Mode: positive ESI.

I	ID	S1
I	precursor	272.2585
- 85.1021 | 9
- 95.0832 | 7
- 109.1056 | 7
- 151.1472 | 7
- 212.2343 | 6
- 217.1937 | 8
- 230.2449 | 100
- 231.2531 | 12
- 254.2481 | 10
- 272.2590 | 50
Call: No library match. Formula candidates: C16H34NO2+ (score 0.40, explains 25%). Retention 6.0 min.

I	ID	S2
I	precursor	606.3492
- 131.0849 | 42 (C10H11+)
- 173.1298 | 62
- 229.1937 | 99 (C17H25+)
- 349.2368 | 38 (C21H33O4+)
- 409.2553 | 42 (C23H37O6+)
- 469.2773 | 47 (C25H41O8+)
- 529.2999 | 100 (C27H45O10+ (loss of C2H7NO2))
- 530.3043 | 53 (C27H46O10+•)
- 603.4067 | 89
- 604.4089 | 49
Call: Ion formula probably C29H52NO12+. A better scan would help confirm this. Retention 5.9 min.

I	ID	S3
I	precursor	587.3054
- 89.0583 | 36 (C4H9O2+)
- 177.1109 | 12
- 199.1689 | 76 (C12H23O2+)
- 200.1749 | 15
- 227.1789 | 100 (C17H23+)
- 228.1785 | 13
- 287.2002 | 45 (C19H27O2+)
- 347.2150 | 14
- 569.3823 | 20
- 587.3045 | 16 (C29H47O12+ (precursor))
Call: Ion formula probably C29H47O12+. A better scan would help confirm this. Retention 5.8 min.

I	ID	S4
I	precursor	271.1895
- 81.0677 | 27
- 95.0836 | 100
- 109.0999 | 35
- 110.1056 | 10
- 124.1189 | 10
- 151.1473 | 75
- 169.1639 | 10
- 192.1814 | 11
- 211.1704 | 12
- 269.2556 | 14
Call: Composition C15H27O4+; not identified further. A better scan would help confirm this. Some main peaks are unassigned, so the spectrum may be mixed. Retention 5.8 min.

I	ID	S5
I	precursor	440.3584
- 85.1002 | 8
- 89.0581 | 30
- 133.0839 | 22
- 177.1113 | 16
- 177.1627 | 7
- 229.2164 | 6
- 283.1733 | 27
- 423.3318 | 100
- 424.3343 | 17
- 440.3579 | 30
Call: Composition C22H50NO7+; not identified further. A better scan would help confirm this. Retention 5.9 min.

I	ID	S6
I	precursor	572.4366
- 85.0992 | 5
- 89.0587 | 30 (C4H9O2+)
- 133.0845 | 23
- 141.1623 | 4 (C10H21+)
- 177.1110 | 9
- 221.1404 | 4
- 415.2545 | 10
- 555.4103 | 38 (C28H59O10+ (loss of NH3))
- 556.4142 | 11
- 572.4366 | 100 (C28H62NO10+ (precursor))
Call: Tentatively CCCCCCCCCCOCCOCCOCCOCCOCCOCCOCCOCCOCCO or a related isomer (C28H58O10, [M+NH4]+). Retention 5.9 min.
Candidates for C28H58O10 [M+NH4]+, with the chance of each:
CCCCCCCCCCOCCOCCOCCOCCOCCOCCOCCOCCOCCO (38%)
not listed (62%)

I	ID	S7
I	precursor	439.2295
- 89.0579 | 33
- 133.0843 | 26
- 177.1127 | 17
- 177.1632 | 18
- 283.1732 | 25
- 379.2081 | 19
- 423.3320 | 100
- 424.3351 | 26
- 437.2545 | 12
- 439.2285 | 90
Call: C21H36NaO8+; most likely C21H36O8 as [M+Na]+. No structure assigned. Retention 5.9 min.

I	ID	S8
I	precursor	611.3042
- 229.1930 | 7 (C17H25+)
- 371.2166 | 8 (C21H32NaO4+)
- 431.2434 | 9 (C18H39O11+)
- 489.2875 | 8 (C21H45O12+)
- 491.2604 | 16
- 549.3018 | 8 (C28H46NaO9+ (loss of CH2O3))
- 551.2827 | 32
- 552.2859 | 9
- 609.3248 | 35
- 611.3042 | 100 (C29H48NaO12+ (precursor))
Call: Ion formula probably C29H48NaO12+. A better scan would help confirm this. Retention 5.9 min.

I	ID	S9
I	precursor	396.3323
- 85.1004 | 6 (C6H13+)
- 89.0584 | 36 (C4H9O2+)
- 133.0851 | 28
- 151.0962 | 4
- 177.1103 | 10
- 195.1228 | 5
- 239.1484 | 100 (C10H23O6+)
- 379.3046 | 68 (C20H43O6+ (loss of NH3))
- 380.3096 | 14
- 396.3271 | 10 (C20H46NO6+ (precursor))
Call: Tentatively 2-[2-[2-[2-(2-decoxyethoxy)ethoxy]ethoxy]ethoxy]ethanol, CCCCCCCCCCOCCOCCOCCOCCOCCO or a related isomer (C20H42O6, [M+NH4]+). Class: Organooxygen compounds. Retention 5.8 min.
Candidates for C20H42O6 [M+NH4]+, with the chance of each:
2-[2-[2-[2-(2-decoxyethoxy)ethoxy]ethoxy]ethoxy]ethanol, CCCCCCCCCCOCCOCCOCCOCCOCCO (54%)
CCCCC(C)CCCCOCCOCCOCCOCCOCCO (6%)
CCCCCC(CCC)COCCOCCOCCOCCOCCO (4%)
not listed (36%)

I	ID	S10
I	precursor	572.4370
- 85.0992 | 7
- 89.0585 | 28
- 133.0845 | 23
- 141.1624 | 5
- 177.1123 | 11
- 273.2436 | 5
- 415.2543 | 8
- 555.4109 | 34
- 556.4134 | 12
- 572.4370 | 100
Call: Ion formula probably C28H62NO10+. A better scan would help confirm this. Retention 5.9 min.

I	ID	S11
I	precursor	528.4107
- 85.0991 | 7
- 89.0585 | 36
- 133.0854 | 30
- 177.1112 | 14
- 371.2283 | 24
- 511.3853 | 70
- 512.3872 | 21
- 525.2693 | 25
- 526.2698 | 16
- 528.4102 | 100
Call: C26H58NO9+; most likely C26H54O9 as [M+NH4]+. No structure assigned. Retention 5.9 min.

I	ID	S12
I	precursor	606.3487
- 147.1156 | 48 (C11H15+)
- 159.1153 | 33 (C12H15+)
- 173.1312 | 34 (C13H17+)
- 229.1933 | 100 (C17H25+)
- 230.1971 | 33
- 289.2166 | 42
- 349.2352 | 36 (C21H33O4+)
- 469.2792 | 48
- 529.3004 | 98 (C27H45O10+ (loss of C2H7NO2))
- 603.4059 | 58
Call: Ion formula probably C29H52NO12+. A better scan would help confirm this. Retention 5.9 min.

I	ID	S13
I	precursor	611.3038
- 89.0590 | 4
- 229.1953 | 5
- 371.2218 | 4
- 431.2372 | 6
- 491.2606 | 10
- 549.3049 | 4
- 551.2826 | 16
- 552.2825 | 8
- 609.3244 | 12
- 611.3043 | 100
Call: Ion formula probably C29H48NaO12+. A better scan would help confirm this. Retention 6.0 min.

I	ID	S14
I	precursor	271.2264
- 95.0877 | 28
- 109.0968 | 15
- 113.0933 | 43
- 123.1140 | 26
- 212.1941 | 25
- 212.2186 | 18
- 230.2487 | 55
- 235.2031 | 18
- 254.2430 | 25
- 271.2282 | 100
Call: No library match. Formula: undetermined. Losses from the precursor: 2 H2O to 235.2031. Retention 5.9 min.

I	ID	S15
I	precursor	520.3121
- 121.1002 | 19 (C9H13+)
- 133.0998 | 21 (C10H13+)
- 147.1163 | 33 (C11H15+)
- 203.1787 | 81 (C15H23+)
- 263.1993 | 36 (C17H27O2+)
- 323.2229 | 50 (C22H29NO+•)
- 383.2428 | 70
- 384.2466 | 20
- 443.2627 | 100 (C23H39O8+ (loss of C2H7NO2))
- 444.2678 | 26
Call: Composition C25H46NO10+; not identified further. A better scan would help confirm this. Retention 5.8 min.

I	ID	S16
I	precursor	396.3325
- 85.0990 | 6
- 89.0585 | 32 (C4H9O2+)
- 133.0842 | 23
- 151.0956 | 4
- 177.1113 | 7
- 229.2129 | 4
- 239.1478 | 36 (C10H23O6+)
- 379.3051 | 100 (C20H43O6+ (loss of NH3))
- 380.3076 | 13
- 396.3318 | 9 (C20H46NO6+ (precursor))
Call: Tentatively 2-[2-[2-[2-(2-decoxyethoxy)ethoxy]ethoxy]ethoxy]ethanol, CCCCCCCCCCOCCOCCOCCOCCOCCO or a related isomer (C20H42O6, [M+NH4]+). Class: Organooxygen compounds. Retention 5.9 min.
Candidates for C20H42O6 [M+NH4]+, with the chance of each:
2-[2-[2-[2-(2-decoxyethoxy)ethoxy]ethoxy]ethoxy]ethanol, CCCCCCCCCCOCCOCCOCCOCCOCCO (35%)
CC(C)CCCCCCCOCCOCCOCCOCCOCCO (11%)
CCCCCCC(C)CCOCCOCCOCCOCCOCCO (5%)
CCCCC(C)CCCCOCCOCCOCCOCCOCCO (5%)
CCCCCCCC(C)COCCOCCOCCOCCOCCO (5%)
not listed (39%)

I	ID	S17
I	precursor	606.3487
- 147.1156 | 21 (C11H15+)
- 159.1153 | 23 (C12H15+)
- 229.1936 | 62 (C17H25+)
- 289.2167 | 33
- 409.2601 | 25 (C26H35NO3+•)
- 469.2808 | 43 (C28H39NO5+•)
- 529.3005 | 100 (C27H45O10+ (loss of C2H7NO2))
- 530.3046 | 29
- 603.4058 | 39
- 606.3503 | 26 (C29H52NO12+ (precursor))
Call: Ion formula probably C29H52NO12+. A better scan would help confirm this. Retention 6.0 min.

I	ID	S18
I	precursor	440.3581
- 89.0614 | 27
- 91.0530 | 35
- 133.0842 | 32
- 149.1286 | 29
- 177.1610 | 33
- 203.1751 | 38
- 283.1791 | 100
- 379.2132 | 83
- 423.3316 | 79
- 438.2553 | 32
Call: Ion formula probably C22H50NO7+. Retention 5.8 min.

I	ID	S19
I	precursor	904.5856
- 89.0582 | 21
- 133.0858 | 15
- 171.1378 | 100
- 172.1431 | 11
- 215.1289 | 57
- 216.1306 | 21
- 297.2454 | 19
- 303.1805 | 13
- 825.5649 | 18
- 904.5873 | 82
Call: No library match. Formula: undetermined. Fragments with one fitting formula: 171.1378 C10H19O2+, 89.0582 C4H9O2+. Retention 5.8 min.

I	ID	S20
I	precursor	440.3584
- 85.0999 | 7 (C6H13+)
- 89.0587 | 32 (C4H9O2+)
- 133.0848 | 32
- 177.1110 | 15
- 229.2156 | 7 (C14H29O2+)
- 273.2409 | 5
- 283.1743 | 40 (C12H27O7+)
- 423.3302 | 100 (C22H47O7+ (loss of NH3))
- 424.3357 | 21
- 440.3582 | 33 (C22H50NO7+ (precursor))
Call: Tentatively CCCCCCCCCCOCCOCCOCCOCCOCCOCCO or a related isomer (C22H46O7, [M+NH4]+). Class: Organooxygen compounds. Retention 5.9 min.
Candidates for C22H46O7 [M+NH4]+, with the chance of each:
CCCCCCCCCCOCCOCCOCCOCCOCCOCCO (62%)
CC(C)CCCCCCCOCCOCCOCCOCCOCCOCCO (5%)
CCCCCC(CCC)COCCOCCOCCOCCOCCOCCO (3%)
not listed (30%)

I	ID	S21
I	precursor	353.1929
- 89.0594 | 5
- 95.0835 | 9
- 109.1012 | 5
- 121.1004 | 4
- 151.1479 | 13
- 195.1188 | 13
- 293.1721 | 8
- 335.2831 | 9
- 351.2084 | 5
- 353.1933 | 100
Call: Ion formula probably C17H30NaO6+. A better scan would help confirm this. Retention 5.8 min.

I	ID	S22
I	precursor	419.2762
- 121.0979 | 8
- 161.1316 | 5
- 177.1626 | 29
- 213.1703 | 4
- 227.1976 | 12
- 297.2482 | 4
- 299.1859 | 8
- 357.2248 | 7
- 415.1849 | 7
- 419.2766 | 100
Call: Ion formula probably C25H39O5+. A better scan would help confirm this. Retention 6.0 min.

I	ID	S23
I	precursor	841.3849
- 167.0825 | 7
- 279.2113 | 11 (C10H27N6O3+)
- 280.2110 | 8
- 339.2282 | 9
- 601.2960 | 7
- 779.3826 | 7 (C40H52N8NaO7+ (loss of CH2O3))
- 781.3622 | 23
- 782.3643 | 10
- 839.4064 | 36
- 841.3842 | 100 (C41H54N8NaO10+ (precursor))
Call: Ion formula probably C41H54N8NaO10+. A better scan would help confirm this. Retention 6.0 min.

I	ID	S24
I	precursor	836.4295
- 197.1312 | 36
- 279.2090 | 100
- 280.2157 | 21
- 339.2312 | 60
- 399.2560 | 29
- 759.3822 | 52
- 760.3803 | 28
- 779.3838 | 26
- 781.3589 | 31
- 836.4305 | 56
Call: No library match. Formula: undetermined. Retention 6.0 min.

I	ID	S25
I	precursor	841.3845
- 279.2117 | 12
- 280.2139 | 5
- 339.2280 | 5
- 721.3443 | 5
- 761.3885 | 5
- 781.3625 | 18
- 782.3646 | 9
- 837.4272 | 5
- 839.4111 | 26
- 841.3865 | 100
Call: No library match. Formula: undetermined. Retention 6.0 min.

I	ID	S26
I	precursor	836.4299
- 279.2108 | 100
- 280.2115 | 23
- 339.2318 | 62 (C23H31O2+)
- 340.2372 | 13
- 399.2531 | 21 (C28H33NO+•)
- 759.3836 | 41 (C33H61NO18+•)
- 760.3840 | 26 (C37H60O16+•)
- 781.3617 | 33
- 834.4341 | 13
- 836.4423 | 30
Call: Ion formula probably C39H66NO18+. This ion alone may not settle the call. Retention 6.0 min.

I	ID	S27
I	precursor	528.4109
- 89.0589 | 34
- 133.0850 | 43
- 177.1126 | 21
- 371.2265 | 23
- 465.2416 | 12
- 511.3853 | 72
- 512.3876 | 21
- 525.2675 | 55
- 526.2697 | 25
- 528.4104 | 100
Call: Composition C26H58NO9+; not identified further. Retention 5.8 min.

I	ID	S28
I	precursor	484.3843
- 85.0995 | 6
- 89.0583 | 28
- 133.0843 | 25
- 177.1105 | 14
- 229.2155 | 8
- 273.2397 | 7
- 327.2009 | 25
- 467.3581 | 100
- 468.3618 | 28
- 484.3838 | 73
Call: Composition C24H54NO8+; not identified further. Retention 5.9 min.

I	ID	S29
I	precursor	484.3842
- 85.1000 | 6 (C6H13+)
- 89.0586 | 32 (C4H9O2+)
- 133.0851 | 33
- 177.1116 | 16
- 273.2390 | 6
- 327.2012 | 46 (C14H31O8+)
- 328.2031 | 8
- 467.3586 | 100
- 468.3634 | 26
- 484.3847 | 77 (C24H54NO8+ (precursor))
Call: Composition C24H54NO8+; not identified further. Class: Organooxygen compounds. Retention 5.9 min.

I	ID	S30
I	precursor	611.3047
- 159.1163 | 7 (C12H15+)
- 229.1931 | 6 (C17H25+)
- 371.2203 | 7
- 431.2380 | 14 (C23H36NaO6+)
- 432.2423 | 5
- 491.2623 | 19 (C27H39O8+)
- 551.2816 | 27
- 552.2881 | 11
- 609.3251 | 27
- 611.3038 | 100 (C29H48NaO12+ (precursor))
Call: Ion formula probably C29H48NaO12+. A better scan would help confirm this. Retention 5.9 min.

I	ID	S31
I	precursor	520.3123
- 95.0841 | 18 (C7H11+)
- 147.1155 | 38 (C11H15+)
- 203.1789 | 86 (C15H23+)
- 263.1989 | 40 (C17H27O2+)
- 323.2206 | 44 (C19H31O4+)
- 383.2427 | 63
- 441.2815 | 23 (C24H41O7+ (loss of CH5NO3))
- 443.2633 | 100 (C23H39O8+ (loss of C2H7NO2))
- 444.2650 | 22
- 520.3163 | 21
Call: Composition C25H46NO10+; not identified further. A better scan would help confirm this. Retention 5.8 min.

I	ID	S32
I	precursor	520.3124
- 147.1158 | 53 (C11H15+)
- 175.1463 | 19 (C13H19+)
- 203.1770 | 100 (C15H23+)
- 261.2198 | 33 (C18H29O+)
- 263.2011 | 30
- 323.2231 | 34 (C22H29NO+•)
- 383.2440 | 50 (C24H33NO3+•)
- 441.2877 | 32
- 443.2621 | 80 (C23H39O8+ (loss of C2H7NO2))
- 444.2672 | 26
Call: Composition C25H46NO10+; not identified further. A better scan would help confirm this. Retention 5.8 min.

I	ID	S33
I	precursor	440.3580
- 85.0989 | 7
- 89.0589 | 47 (C4H9O2+)
- 133.0850 | 42
- 177.1109 | 16
- 203.1800 | 7
- 283.1750 | 77 (C12H27O7+)
- 284.1772 | 7
- 423.3327 | 100
- 424.3332 | 22
- 440.3581 | 38 (C22H50NO7+ (precursor))
Call: C22H50NO7+; most likely C22H46O7 as [M+NH4]+. No structure assigned. Class: Organooxygen compounds. A better scan would help confirm this. Retention 5.8 min.
Candidates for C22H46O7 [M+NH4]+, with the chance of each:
CCCCCCCCCCOCCOCCOCCOCCOCCOCCO (37%)
CCCCCCCCC(C)OCCOCCOCCOCCOCCOCCO (in silico) (4%)
CCCCCC(CCC)COCCOCCOCCOCCOCCOCCO (4%)
not listed (55%)

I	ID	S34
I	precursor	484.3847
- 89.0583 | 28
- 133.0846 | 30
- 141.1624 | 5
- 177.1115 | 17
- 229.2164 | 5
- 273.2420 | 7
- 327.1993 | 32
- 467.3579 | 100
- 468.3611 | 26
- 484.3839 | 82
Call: Composition C24H54NO8+; not identified further. Retention 5.9 min.

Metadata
Species: Homo sapiens
Acquired on: maXis
Study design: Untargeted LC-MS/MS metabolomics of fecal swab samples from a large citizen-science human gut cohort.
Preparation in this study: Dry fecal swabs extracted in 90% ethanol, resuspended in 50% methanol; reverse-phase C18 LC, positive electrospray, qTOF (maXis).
Material: feces
Extract: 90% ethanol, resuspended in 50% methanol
Clinical group: unhealthy (not otherwise specified)
Data set: AmericanGut3K dataset
